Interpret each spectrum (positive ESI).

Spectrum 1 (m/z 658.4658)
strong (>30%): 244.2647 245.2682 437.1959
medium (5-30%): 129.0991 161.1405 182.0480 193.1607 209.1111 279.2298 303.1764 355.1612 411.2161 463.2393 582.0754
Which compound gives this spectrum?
Low-mass fragments fit 161.1405 C6H17N4O+. Eluted at 5.9 min.

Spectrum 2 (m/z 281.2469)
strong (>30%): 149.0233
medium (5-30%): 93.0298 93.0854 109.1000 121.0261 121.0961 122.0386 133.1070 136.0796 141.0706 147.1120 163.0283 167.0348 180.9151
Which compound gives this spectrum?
Ion formula probably C18H33O2+. A better scan would help confirm this. Much of the strong signal is not assigned to this ion. Eluted at 6.5 min.

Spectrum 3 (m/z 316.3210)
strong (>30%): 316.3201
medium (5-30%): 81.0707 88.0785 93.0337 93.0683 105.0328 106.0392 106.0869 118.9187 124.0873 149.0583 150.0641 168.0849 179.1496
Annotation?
Ion formula probably C19H42NO2+. Eluted at 6.4 min.

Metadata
Source given for the study: Pseudomonas aeruginosa group
Mass spectrometer: maXis
Material: sputum culture in artificial CF medium
Setting: pH 7.5
Health: cystic fibrosis
Dataset: WinCF pH Experiments
